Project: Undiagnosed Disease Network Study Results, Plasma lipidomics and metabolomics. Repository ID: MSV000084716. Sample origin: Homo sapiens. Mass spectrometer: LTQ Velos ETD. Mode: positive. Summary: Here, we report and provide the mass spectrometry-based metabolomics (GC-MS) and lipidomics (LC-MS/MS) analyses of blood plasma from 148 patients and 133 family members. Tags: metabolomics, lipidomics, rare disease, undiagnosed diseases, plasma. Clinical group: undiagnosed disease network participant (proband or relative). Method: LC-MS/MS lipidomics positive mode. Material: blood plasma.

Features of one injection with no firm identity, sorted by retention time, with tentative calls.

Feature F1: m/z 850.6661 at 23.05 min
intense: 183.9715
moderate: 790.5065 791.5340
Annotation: Best ion formula, uncertain: C50H93NO7P+. A better scan would help confirm this. Much of the strong signal is not assigned to this ion.

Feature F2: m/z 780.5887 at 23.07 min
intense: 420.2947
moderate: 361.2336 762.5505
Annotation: Best ion formula, uncertain: C45H83NO7P+. A better scan would help confirm this.

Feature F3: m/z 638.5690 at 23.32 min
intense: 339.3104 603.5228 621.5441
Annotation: Best ion formula, uncertain: C39H76NO5+.

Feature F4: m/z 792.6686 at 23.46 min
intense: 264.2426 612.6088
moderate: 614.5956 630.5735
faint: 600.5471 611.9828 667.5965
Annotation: A weak lead: HexCer 42:2;O2, C48H91NO8, [M+H-H2O]+. Estimated probability 0.67.
Fragment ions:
630.5735 C45H74O+•
612.6088 C42H78NO+

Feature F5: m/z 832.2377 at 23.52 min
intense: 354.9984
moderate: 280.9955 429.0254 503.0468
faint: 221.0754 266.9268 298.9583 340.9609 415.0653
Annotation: Likely siloxane background ion. A better scan would help confirm this. Estimated probability 0.93.

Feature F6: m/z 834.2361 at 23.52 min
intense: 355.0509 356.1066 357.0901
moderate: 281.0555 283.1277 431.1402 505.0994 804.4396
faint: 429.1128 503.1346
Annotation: Likely siloxane background ion. A better scan would help confirm this. Estimated probability 0.93.

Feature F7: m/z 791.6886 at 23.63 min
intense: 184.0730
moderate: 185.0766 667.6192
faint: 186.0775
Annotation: Likely the lipid SM 40:0;O2 (C45H93N2O6P, [M+H]+). The selected precursor is its M+2 isotope peak. Estimated probability 0.71.

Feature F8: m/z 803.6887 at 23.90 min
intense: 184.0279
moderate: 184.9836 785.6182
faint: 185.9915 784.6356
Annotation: Best ion formula, uncertain: C46H94N2O6P+. The selected precursor is its M+2 isotope peak. Estimated probability 0.66.

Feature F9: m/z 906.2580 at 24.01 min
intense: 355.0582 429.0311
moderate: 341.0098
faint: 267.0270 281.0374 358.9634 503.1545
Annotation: Likely siloxane background ion. A better scan would help confirm this. Estimated probability 0.93.

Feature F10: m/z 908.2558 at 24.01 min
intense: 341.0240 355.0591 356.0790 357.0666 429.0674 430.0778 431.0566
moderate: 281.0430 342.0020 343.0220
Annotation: Likely siloxane background ion. A better scan would help confirm this. Estimated probability 0.93.

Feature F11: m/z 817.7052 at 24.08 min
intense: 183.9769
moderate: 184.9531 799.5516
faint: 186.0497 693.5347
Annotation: Best ion formula, uncertain: C47H96N2O6P+. The selected precursor is its M+2 isotope peak.

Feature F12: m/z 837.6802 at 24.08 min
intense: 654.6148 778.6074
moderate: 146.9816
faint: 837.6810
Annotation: Likely the lipid SM 42:1;O2 (C47H95N2O6P, [M+Na]+). Estimated probability 0.83.
Fragment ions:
837.6810 precursor
778.6074 C44H86NNaO6P+ (C3H9N lost)
146.9816 C2H5NaO4P+

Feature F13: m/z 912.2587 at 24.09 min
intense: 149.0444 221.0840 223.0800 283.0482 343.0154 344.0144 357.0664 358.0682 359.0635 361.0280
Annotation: Small ions: 149.0444 C5H9O5+.

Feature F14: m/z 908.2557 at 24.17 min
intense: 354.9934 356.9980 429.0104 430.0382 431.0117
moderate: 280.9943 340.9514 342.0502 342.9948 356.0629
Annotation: Likely siloxane background ion. A better scan would help confirm this. Estimated probability 0.93.

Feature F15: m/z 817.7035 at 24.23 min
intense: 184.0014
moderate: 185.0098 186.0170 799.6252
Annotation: Best ion formula, uncertain: C47H96N2O6P+. The selected precursor is its M+2 isotope peak.

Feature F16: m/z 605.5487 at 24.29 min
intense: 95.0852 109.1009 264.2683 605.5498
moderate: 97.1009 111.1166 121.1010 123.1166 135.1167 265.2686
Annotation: Best ion formula, uncertain: C39H73O4+. A better scan would help confirm this. Estimated probability 0.74.
Fragment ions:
605.5498 precursor
135.1167 C10H15+
123.1166 C9H15+
121.1010 C9H13+
111.1166 C8H15+
109.1009 C8H13+
97.1009 C7H13+
95.0852 C7H11+

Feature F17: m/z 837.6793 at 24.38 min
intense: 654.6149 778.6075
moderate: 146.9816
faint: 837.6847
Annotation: Likely the lipid SM 42:1;O2 (C47H95N2O6P, [M+Na]+). Estimated probability 0.83.
Fragment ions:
837.6847 precursor
778.6075 C44H86NNaO6P+ (C3H9N lost)
146.9816 C2H5NaO4P+

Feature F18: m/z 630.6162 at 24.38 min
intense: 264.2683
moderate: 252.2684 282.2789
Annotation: A weak lead: Cer 42:2;O2, C42H81NO3, [M+H-H2O]+. Estimated probability 0.67.
Fragment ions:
282.2789 C18H36NO+
264.2683 C18H34N+
252.2684 C17H34N+

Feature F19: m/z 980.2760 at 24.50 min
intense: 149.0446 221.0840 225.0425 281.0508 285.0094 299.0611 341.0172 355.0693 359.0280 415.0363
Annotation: Small ions: 149.0446 C5H9O5+.

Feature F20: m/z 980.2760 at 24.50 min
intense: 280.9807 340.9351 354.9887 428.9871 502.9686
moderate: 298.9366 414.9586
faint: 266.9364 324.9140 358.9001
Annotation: Likely formula C45H51NO22 ([M+Na]+, ion C45H51NNaO22+). A better scan would help confirm this. Estimated probability 0.87.
Fragment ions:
414.9586 C8H8NaO18+
324.9140 C3HO18+
298.9366 C2H3O17+

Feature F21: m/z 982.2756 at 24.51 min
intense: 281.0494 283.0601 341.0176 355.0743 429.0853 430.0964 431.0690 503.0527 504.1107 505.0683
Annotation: Likely siloxane background ion. A better scan would help confirm this. Estimated probability 0.93.

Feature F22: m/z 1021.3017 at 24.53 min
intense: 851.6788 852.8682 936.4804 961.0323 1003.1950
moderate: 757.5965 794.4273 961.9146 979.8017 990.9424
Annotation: Best ion formula, uncertain: C47H54N2NaO22+. Another ion of the same compound would help confirm this. Much of the strong signal is not assigned to this ion.

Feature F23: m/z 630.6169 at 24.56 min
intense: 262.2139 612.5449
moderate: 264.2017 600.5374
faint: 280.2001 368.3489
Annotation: Likely inorganic or metal-containing ion. Estimated probability 0.80.

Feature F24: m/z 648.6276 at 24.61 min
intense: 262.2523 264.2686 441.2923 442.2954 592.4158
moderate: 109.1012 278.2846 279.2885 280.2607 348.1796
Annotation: Likely formula C42H81NO3 ([M+H]+, ion C42H82NO3+).

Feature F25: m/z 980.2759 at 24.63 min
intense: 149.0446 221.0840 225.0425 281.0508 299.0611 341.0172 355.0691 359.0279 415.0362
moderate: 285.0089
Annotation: Small ions: 149.0446 C5H9O5+.

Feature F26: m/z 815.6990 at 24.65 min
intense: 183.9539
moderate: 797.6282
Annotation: Best ion formula, uncertain: C47H96N2O6P+. A better scan would help confirm this.

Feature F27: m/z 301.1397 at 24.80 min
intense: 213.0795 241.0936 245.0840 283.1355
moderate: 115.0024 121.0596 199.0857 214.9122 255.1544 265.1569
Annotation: Best ion formula, uncertain: C16H22NaO4+.

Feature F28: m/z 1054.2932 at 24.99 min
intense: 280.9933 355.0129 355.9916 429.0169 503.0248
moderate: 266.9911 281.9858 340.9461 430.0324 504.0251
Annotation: Likely siloxane background ion. A better scan would help confirm this. Estimated probability 0.93.

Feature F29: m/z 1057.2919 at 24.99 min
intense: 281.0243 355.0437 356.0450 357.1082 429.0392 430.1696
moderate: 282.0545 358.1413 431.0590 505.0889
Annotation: Likely siloxane background ion. A better scan would help confirm this. Estimated probability 0.93.

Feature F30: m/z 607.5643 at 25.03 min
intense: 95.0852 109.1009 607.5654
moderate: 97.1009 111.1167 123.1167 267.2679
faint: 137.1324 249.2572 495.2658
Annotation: Ion formula C39H75O4+; adduct and structure open. Likely class: Glycerolipids. Estimated probability 1.00.
Fragment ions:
607.5654 precursor
267.2679 C18H35O+
249.2572 C18H33+
137.1324 C10H17+
123.1167 C9H15+
111.1167 C8H15+
109.1009 C8H13+
97.1009 C7H13+
95.0852 C7H11+

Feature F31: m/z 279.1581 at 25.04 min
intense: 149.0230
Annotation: Likely formula C16H22O4 ([M+H]+, ion C16H23O4+). Likely class: Benzene and substituted derivatives. A better scan would help confirm this. Estimated probability 0.73.
Fragment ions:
149.0230 C8H5O3+
Chance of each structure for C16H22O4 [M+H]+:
Octyl hydrogen phthalate, CCCCCCCCOC(=O)c1ccccc1C(=O)O: 24%
Dibutyl phthalate, CCCCOC(=O)c1ccccc1C(=O)OCCCC: 7%
Diisobutyl phthalate, CC(C)COC(=O)c1ccccc1C(=O)OCC(C)C: 7%
none of these: 62%

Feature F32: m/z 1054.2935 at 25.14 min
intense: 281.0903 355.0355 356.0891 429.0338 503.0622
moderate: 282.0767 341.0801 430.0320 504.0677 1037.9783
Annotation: Likely siloxane background ion. A better scan would help confirm this. Estimated probability 0.93.

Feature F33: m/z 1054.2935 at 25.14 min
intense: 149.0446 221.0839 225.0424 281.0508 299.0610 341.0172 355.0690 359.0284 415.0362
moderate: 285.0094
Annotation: Small ions: 149.0446 C5H9O5+.

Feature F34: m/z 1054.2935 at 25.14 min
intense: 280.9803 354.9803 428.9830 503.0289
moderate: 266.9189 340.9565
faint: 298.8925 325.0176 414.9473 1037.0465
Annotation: Likely siloxane background ion. A better scan would help confirm this. Estimated probability 0.93.
